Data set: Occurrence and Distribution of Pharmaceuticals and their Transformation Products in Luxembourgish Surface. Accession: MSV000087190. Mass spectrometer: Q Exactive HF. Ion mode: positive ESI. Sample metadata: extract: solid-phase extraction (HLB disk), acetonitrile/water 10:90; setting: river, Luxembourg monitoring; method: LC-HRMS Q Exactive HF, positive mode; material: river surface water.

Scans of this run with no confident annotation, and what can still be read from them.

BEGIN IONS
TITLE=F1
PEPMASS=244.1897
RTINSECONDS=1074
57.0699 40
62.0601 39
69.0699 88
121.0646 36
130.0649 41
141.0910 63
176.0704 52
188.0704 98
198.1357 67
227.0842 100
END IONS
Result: By mass alone: 69.0699 C5H9+, 62.0601 C2H8NO+, 57.0699 C4H9+. No confident formula. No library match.

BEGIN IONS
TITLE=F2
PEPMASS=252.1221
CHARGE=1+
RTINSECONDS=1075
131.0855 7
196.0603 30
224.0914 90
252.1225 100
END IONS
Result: [M+H]+ of C13H17NO4, probably CCOC(=O)c1cc(C(=O)OCC)c(C)nc1C. Confidence 0.73.
Peak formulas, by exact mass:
  252.1225: C13H18NO4+ precursor
  224.0914: C11H14NO4+ loss of C2H4
  196.0603: C9H10NO4+ loss of C4H8
  131.0855: C10H11+
Structure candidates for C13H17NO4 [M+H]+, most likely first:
  CCOC(=O)c1cc(C(=O)OCC)c(C)nc1C: 0.73
  diethyl 2-ethylpyridine-3,5-dicarboxylate, CCOC(=O)c1cnc(CC)c(C(=O)OCC)c1: 0.08
  other: 0.19

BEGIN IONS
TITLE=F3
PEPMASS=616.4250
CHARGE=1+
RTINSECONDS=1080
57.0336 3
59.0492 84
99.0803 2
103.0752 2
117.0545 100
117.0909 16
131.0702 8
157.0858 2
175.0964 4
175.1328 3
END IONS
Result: Likely formula C29H58O12 ([M+NH4]+, ion C29H62NO12+). Confidence 0.82.
Peak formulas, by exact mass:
  175.0964: C8H15O4+
  131.0702: C6H11O3+
  117.0909: C6H13O2+
  117.0545: C5H9O3+
  59.0492: C3H7O+
Structure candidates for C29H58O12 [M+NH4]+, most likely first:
  CC(O)COC(C)COC(C)COC(C)COC(C)COC(C)COC(C)COC(C)COC(C)COCC(=O)O (in silico): 0.14
  CC(CO)OCC(C)OCC(C)OCC(C)OCC(C)OCC(C)OCC(C)OCC(C)OCC(C)OCC(=O)O (in silico): 0.04
  other: 0.82

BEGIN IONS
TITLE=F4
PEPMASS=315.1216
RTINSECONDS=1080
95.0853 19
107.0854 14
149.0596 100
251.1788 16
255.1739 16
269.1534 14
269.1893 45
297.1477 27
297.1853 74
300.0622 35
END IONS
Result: Tentative composition C18H19O5+. The call may need more than this one scan.

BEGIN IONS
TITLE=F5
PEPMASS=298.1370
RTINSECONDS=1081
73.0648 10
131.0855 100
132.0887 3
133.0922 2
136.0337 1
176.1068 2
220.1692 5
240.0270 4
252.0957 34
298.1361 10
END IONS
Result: Tentative composition C17H20N3S+. Confidence 0.70.
Peak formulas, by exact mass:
  298.1361: C17H20N3S+ precursor
  131.0855: C10H11+

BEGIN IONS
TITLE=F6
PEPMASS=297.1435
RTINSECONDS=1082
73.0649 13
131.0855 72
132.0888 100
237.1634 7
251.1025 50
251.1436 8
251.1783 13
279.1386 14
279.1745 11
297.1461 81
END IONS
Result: Tentative composition C14H21N2O5+. The call may need more than this one scan. Confidence 0.63.
Peak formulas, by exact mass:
  297.1461: C14H21N2O5+ precursor
  251.1025: C12H15N2O4+ loss of C2H6O
  131.0855: C10H11+
  73.0649: C4H9O+

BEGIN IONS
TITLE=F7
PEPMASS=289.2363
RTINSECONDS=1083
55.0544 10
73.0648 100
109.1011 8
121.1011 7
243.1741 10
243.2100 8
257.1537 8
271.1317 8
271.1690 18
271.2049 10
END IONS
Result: Tentative composition C16H33O4+. This ion alone may not settle the call. Confidence 0.62.
Peak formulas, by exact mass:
  121.1011: C9H13+
  109.1011: C8H13+
  73.0648: C4H9O+
  55.0544: C4H7+

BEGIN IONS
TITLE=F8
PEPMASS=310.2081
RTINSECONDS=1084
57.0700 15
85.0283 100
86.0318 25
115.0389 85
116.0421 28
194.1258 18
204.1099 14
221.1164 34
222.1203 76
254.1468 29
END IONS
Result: Tentative composition C18H29O4+. The selected precursor is its M+1 isotope peak. Confidence 0.76.

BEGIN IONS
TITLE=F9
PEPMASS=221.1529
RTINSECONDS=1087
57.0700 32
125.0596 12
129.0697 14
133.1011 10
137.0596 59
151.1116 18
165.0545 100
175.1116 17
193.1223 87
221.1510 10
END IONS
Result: Composition C14H21O2+; not identified further. Confidence 0.93.
Peak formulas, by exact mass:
  221.1510: C14H21O2+ precursor
  193.1223: C12H17O2+ loss of C2H4
  175.1116: C12H15O+ loss of C2H6O
  151.1116: C10H15O+ loss of C4H6O
  137.0596: C8H9O2+ loss of C6H12
  133.1011: C10H13+ loss of C4H8O2
  125.0596: C7H9O2+ loss of C7H12
  57.0700: C4H9+

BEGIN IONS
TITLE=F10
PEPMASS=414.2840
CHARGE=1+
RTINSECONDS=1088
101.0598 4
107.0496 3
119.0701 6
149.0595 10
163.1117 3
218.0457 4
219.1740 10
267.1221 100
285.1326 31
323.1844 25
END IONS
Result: Composition C22H40NO6+; not identified further. Much of the strong signal is not assigned to this ion.

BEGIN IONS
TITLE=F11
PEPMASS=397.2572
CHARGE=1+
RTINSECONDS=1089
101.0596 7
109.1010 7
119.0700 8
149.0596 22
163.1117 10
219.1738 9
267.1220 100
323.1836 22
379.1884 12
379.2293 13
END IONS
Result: Likely formula C22H36O6 ([M+H]+, ion C22H37O6+). Confidence 0.86.
Peak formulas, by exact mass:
  323.1836: C18H27O5+ loss of C4H10O
  267.1220: C14H19O5+
  219.1738: C15H23O+
  163.1117: C11H15O+
  149.0596: C9H9O2+
  119.0700: C5H11O3+
  109.1010: C8H13+
  101.0596: C5H9O2+
Structure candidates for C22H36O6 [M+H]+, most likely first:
  CC(C)(C)c1cc(CCC(=O)OCC(CO)(CO)CO)cc(C(C)(C)C)c1O: 0.44
  other: 0.56

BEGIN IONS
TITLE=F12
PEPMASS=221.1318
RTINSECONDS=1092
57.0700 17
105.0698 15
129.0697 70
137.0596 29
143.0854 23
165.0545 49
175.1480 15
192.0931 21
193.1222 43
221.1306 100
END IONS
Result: Neutral losses: C6H6 to 143.0854. By mass alone: 143.0854 C11H11+, 129.0697 C10H9+, 105.0698 C8H9+, 57.0700 C4H9+. No confident formula. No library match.

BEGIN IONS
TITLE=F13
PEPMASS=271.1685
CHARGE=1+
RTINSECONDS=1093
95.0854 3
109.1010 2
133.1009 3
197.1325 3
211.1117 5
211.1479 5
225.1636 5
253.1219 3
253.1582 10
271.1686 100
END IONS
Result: Tentative composition C16H24NaO2+. This ion alone may not settle the call. Confidence 0.83.
Peak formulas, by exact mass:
  271.1686: C16H24NaO2+ precursor
  211.1479: C16H19+ loss of H5NaO2
  197.1325: C15H17+ loss of CH7NaO2
  133.1009: C10H13+
  109.1010: C8H13+
  95.0854: C7H11+

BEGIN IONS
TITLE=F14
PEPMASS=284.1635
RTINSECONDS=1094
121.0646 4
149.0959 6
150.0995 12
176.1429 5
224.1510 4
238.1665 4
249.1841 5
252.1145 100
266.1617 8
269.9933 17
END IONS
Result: Tentative composition C18H22NO2+. Confidence 0.79.
Peak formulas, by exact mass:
  252.1145: C17H16O2+•
  176.1429: C12H18N+
  149.0959: C10H13O+
  121.0646: C8H9O+

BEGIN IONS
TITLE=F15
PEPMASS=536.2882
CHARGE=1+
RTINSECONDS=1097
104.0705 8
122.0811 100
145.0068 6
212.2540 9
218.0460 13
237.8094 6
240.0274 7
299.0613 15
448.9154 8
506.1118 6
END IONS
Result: By mass alone: 122.0811 C4H12NO3+, 104.0705 C4H10NO2+. Ranked ion formulas (unconfirmed): C25H48NO7P2+ (score 0.22, explains 64%). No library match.

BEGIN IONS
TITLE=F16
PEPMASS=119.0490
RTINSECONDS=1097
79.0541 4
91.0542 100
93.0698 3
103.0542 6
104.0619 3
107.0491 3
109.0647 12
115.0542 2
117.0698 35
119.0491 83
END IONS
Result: Composition C8H7O+; not identified further. Confidence 1.00.
Peak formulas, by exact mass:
  119.0491: C8H7O+ precursor
  91.0542: C7H7+ loss of CO
Structure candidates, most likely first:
  Phenylacetic acid, O=C(O)Cc1ccccc1 as [M+H-H2O]+: 0.30
  4-ethenylidenecyclohexa-2,5-dien-1-one, C=C=C1C=CC(=O)C=C1 as [M+H]+: 0.04
  other: 0.66

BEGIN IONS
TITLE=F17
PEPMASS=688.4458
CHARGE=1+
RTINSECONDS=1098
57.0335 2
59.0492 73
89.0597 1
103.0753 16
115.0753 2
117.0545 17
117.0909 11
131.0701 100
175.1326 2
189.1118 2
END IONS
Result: Likely formula C32H62O14 ([M+NH4]+, ion C32H66NO14+). Confidence 0.89.
Peak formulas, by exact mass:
  131.0701: C6H11O3+
  117.0909: C6H13O2+
  117.0545: C5H9O3+
  103.0753: C5H11O2+
  59.0492: C3H7O+

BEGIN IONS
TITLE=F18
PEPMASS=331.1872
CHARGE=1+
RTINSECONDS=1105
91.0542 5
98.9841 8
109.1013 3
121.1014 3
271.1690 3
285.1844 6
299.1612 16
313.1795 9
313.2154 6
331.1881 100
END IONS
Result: Tentative composition C18H28NaO4+. A better scan would help confirm this. Confidence 0.79.
Peak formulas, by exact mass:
  331.1881: C18H28NaO4+ precursor
  299.1612: C17H24NaO3+ loss of CH4O
  271.1690: C18H23O2+ loss of H5NaO2
  121.1014: C9H13+
  109.1013: C8H13+
  91.0542: C7H7+

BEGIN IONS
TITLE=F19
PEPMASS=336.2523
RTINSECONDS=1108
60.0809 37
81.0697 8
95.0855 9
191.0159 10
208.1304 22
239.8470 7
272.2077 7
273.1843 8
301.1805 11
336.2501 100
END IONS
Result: By mass alone: 95.0855 C7H11+, 81.0697 C6H9+, 60.0809 C3H10N+. No confident formula. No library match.

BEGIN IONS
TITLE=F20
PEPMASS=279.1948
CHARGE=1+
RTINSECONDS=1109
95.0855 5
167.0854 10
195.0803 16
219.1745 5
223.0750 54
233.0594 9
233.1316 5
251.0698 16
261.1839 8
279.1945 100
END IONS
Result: Composition C17H27O3+; not identified further.

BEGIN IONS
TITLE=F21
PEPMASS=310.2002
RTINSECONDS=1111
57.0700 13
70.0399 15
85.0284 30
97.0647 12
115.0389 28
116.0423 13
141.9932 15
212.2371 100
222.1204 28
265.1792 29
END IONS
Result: Tentative composition C17H28NO4+.

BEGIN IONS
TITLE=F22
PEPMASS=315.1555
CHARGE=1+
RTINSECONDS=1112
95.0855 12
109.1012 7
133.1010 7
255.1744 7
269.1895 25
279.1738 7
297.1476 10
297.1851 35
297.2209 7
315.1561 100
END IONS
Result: By mass alone: 133.1010 C10H13+, 109.1012 C8H13+, 95.0855 C7H11+. No confident formula. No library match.

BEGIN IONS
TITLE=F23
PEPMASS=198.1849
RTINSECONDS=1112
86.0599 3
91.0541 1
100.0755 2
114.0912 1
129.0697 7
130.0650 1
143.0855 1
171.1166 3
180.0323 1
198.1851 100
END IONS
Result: Tentative composition C12H24NO+.

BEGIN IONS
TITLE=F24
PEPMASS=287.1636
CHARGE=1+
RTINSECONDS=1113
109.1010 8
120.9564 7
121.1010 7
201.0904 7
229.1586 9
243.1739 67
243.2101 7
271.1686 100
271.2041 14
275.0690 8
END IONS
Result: Tentative composition C18H23O3+.

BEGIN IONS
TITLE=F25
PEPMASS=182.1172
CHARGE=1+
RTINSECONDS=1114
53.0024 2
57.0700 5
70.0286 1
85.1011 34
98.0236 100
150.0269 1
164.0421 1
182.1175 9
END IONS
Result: Likely formula C10H15NO2 ([M+H]+, ion C10H16NO2+). Confidence 0.82.
Peak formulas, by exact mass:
  182.1175: C10H16NO2+ precursor
  98.0236: C4H4NO2+ loss of C6H12
  85.1011: C6H13+ loss of C4H3NO2
  57.0700: C4H9+
Structure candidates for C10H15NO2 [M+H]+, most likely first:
  4-methylpentyl 2-cyanoprop-2-enoate, C=C(C#N)C(=O)OCCCC(C)C: 0.09
  1-(3-methylpentan-2-yl)pyrrole-2,5-dione, CCC(C)C(C)N1C(=O)C=CC1=O: 0.04
  1-(3,3-dimethylbutan-2-yl)pyrrole-2,5-dione, CC(N1C(=O)C=CC1=O)C(C)(C)C: 0.03
  other: 0.84

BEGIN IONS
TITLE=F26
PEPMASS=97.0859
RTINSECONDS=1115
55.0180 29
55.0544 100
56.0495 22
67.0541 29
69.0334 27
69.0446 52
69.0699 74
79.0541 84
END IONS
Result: No confident formula. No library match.

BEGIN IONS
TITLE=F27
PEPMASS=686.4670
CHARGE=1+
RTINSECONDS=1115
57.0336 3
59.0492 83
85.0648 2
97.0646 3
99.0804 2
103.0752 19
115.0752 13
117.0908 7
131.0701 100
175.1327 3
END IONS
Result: Likely formula C33H64O13 ([M+NH4]+, ion C33H68NO13+). Confidence 0.83.
Peak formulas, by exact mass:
  131.0701: C6H11O3+
  117.0908: C6H13O2+
  115.0752: C6H11O2+
  103.0752: C5H11O2+
  59.0492: C3H7O+

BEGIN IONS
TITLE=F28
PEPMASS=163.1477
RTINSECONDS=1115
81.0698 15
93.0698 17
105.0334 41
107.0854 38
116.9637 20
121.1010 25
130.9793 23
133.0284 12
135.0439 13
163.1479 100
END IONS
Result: Composition C12H19+; not identified further. A better scan would help confirm this.

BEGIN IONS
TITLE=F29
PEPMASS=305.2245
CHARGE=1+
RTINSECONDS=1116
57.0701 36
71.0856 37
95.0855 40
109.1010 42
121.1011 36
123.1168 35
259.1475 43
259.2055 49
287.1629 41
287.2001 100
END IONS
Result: By mass alone: 123.1168 C9H15+, 121.1011 C9H13+, 109.1010 C8H13+, 95.0855 C7H11+, 71.0856 C5H11+, 57.0701 C4H9+. No confident formula. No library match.

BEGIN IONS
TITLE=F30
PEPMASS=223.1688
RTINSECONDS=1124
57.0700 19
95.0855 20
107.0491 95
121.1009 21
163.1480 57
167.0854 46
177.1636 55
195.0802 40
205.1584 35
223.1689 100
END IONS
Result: Likely formula C14H22O2 ([M+H]+, ion C14H23O2+). Confidence 0.86.
Peak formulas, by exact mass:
  223.1689: C14H23O2+ precursor
  205.1584: C14H21O+ loss of H2O
  177.1636: C13H21+ loss of CH2O2
  163.1480: C12H19+ loss of C2H4O2
  121.1009: C9H13+
  107.0491: C7H7O+
  95.0855: C7H11+
  57.0700: C4H9+

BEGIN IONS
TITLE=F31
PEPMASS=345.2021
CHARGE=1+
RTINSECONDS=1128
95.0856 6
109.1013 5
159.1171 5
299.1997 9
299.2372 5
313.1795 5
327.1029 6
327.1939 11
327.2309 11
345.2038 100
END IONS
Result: Tentative composition C19H30NaO4+. The call may need more than this one scan. Confidence 0.59.
Peak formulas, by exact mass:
  345.2038: C19H30NaO4+ precursor
  327.1939: C19H28NaO3+ loss of H2O
  299.1997: C18H28NaO2+ loss of CH2O2
  159.1171: C12H15+
  109.1013: C8H13+
  95.0856: C7H11+

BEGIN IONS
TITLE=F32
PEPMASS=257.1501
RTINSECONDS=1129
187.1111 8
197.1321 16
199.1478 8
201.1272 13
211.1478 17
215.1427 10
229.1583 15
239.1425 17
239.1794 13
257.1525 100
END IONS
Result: No confident formula. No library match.

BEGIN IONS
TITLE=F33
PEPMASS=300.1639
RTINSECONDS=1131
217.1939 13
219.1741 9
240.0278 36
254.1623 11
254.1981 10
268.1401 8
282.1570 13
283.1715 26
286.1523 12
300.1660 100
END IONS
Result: No confident formula. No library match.

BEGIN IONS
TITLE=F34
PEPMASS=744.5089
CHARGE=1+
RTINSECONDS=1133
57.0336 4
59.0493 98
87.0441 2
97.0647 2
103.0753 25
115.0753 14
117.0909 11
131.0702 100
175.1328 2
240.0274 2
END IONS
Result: Likely formula C36H70O14 ([M+NH4]+, ion C36H74NO14+). Confidence 0.76.
Peak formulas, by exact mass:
  131.0702: C6H11O3+
  117.0909: C6H13O2+
  115.0753: C6H11O2+
  103.0753: C5H11O2+
  59.0493: C3H7O+
  57.0336: C3H5O+
